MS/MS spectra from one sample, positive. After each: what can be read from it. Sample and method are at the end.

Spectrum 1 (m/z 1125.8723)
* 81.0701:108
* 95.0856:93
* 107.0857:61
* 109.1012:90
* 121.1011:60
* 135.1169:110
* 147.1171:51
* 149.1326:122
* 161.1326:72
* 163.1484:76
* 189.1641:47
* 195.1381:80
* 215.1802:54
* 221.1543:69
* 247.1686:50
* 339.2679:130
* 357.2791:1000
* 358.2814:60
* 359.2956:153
Fragments with one fitting formula: 163.1484 C12H19+, 161.1326 C12H17+, 149.1326 C11H17+, 147.1171 C11H15+, 135.1169 C10H15+, 109.1012 C8H13+, 107.0857 C8H11+, 95.0856 C7H11+, 81.0701 C6H9+. No formula scored well. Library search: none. Retention 6.4 min.

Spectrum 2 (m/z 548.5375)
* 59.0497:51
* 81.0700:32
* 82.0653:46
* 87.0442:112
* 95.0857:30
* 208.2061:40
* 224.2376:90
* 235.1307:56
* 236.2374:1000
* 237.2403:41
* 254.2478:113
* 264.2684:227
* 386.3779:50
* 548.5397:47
A weak lead: Cer 36:1;O2, C36H71NO3, [M+H-H2O]+. Confidence 0.64. Retention 7.0 min.
Peak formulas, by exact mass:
59.0497 C3H7O+
82.0653 C5H8N+
87.0442 C4H7O2+
224.2376 C15H30N+
236.2374 C16H30N+
254.2478 C16H32NO+
264.2684 C18H34N+
548.5397 precursor

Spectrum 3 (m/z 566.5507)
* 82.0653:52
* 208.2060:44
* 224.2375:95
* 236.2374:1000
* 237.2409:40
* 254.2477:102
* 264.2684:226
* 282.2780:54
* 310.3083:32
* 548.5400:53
Likely the lipid Cer 36:1;O2 (C36H71NO3, [M+H]+). Confidence 0.74. Retention 7.0 min.
Peak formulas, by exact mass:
82.0653 C5H8N+
208.2060 C14H26N+
224.2375 C15H30N+
236.2374 C16H30N+
254.2477 C16H32NO+
264.2684 C18H34N+
282.2780 C18H36NO+
548.5400 C36H70NO2+ (H2O lost)

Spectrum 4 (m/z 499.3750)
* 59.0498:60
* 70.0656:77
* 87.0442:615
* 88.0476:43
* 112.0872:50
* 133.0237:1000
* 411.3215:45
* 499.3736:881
Fragments with one fitting formula: 87.0442 C4H7O2+, 70.0656 C4H8N+, 59.0498 C3H7O+. No formula scored well. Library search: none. Retention 7.5 min.

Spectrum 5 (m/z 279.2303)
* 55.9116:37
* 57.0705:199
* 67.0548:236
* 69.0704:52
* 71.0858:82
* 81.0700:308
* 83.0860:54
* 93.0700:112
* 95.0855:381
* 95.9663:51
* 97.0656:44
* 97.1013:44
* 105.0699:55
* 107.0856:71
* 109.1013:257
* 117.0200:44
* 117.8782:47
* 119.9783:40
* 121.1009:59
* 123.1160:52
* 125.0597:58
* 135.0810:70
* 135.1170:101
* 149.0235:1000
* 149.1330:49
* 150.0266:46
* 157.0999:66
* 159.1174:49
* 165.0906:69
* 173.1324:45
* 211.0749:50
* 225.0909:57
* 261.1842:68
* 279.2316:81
Ion formula C18H31O2+; adduct and structure open. Class: Fatty Acyls. Confidence 1.00. Retention 9.0 min.
Peak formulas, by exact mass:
57.0705 C4H9+
67.0548 C5H7+
69.0704 C5H9+
71.0858 C5H11+
81.0700 C6H9+ (C12H22O2 lost)
83.0860 C6H11+ (C12H20O2 lost)
93.0700 C7H9+ (C11H22O2 lost)
95.0855 C7H11+ (C11H20O2 lost)
97.0656 C6H9O+ (C12H22O lost)
97.1013 C7H13+ (C11H18O2 lost)
105.0699 C8H9+ (C10H22O2 lost)
107.0856 C8H11+ (C10H20O2 lost)
109.1013 C8H13+ (C10H18O2 lost)
123.1160 C9H15+ (C9H16O2 lost)
125.0597 C7H9O2+ (C11H22 lost)
135.0810 C9H11O+ (C9H20O lost)
135.1170 C10H15+ (C8H16O2 lost)
149.1330 C11H17+ (C7H14O2 lost)
165.0906 C10H13O2+ (C8H18 lost)
279.2316 precursor

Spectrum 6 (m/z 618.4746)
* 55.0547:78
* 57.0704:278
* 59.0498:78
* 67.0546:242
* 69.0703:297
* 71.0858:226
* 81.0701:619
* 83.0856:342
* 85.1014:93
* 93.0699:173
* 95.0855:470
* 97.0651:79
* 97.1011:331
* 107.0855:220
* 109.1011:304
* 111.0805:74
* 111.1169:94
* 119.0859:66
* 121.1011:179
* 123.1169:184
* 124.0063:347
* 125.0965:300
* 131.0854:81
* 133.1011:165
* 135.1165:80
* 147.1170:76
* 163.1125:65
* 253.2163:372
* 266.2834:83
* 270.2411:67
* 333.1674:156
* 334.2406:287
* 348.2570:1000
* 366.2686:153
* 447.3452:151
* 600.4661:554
Tentative composition C34H68NO6S+. Confidence 0.57. Retention 6.0 min.
Peak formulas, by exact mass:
55.0547 C4H7+
57.0704 C4H9+
59.0498 C3H7O+
67.0546 C5H7+
69.0703 C5H9+
71.0858 C5H11+
81.0701 C6H9+
83.0856 C6H11+
85.1014 C6H13+
93.0699 C7H9+
95.0855 C7H11+
97.0651 C6H9O+
97.1011 C7H13+
107.0855 C8H11+
109.1011 C8H13+
111.0805 C7H11O+
111.1169 C8H15+
119.0859 C9H11+
123.1169 C9H15+
124.0063 C2H6NO3S+
131.0854 C10H11+
135.1165 C10H15+
147.1170 C11H15+
163.1125 C11H15O+
253.2163 C16H29O2+
266.2834 C18H36N+
334.2406 C17H36NO3S+
348.2570 C18H38NO3S+
366.2686 C18H40NO4S+
600.4661 C34H66NO5S+ (H2O lost)

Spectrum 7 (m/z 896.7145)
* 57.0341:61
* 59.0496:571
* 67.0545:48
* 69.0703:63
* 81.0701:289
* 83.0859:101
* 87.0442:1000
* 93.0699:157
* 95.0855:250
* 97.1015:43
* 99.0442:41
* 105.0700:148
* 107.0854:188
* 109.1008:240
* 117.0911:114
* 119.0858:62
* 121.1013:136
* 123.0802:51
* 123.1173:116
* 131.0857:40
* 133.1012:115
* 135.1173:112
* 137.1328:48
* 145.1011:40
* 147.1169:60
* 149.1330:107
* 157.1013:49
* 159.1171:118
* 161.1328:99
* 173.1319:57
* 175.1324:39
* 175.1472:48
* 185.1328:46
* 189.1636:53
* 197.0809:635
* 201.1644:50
Tentative composition C59H94NO5+. Confidence 0.50. Retention 6.6 min.
Peak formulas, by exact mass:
57.0341 C3H5O+
59.0496 C3H7O+
67.0545 C5H7+
69.0703 C5H9+
81.0701 C6H9+
83.0859 C6H11+
87.0442 C4H7O2+
93.0699 C7H9+
95.0855 C7H11+
97.1015 C7H13+
99.0442 C5H7O2+
105.0700 C8H9+
107.0854 C8H11+
109.1008 C8H13+
117.0911 C6H13O2+
119.0858 C9H11+
123.1173 C9H15+
135.1173 C10H15+
137.1328 C10H17+
145.1011 C11H13+
147.1169 C11H15+
149.1330 C11H17+
157.1013 C12H13+
159.1171 C12H15+
161.1328 C12H17+
173.1319 C13H17+
175.1472 C13H19+
185.1328 C14H17+
189.1636 C14H21+
197.0809 C10H13O4+
201.1644 C15H21+

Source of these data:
Sample origin: Homo sapiens
Mass spectrometer: Q Exactive
Extract: ethanol-water (9:1)
Clinical group: healthy
Material: feces
Method: C18 positive ESI, Q Exactive
Title: Amerindians UrbanizationGradient
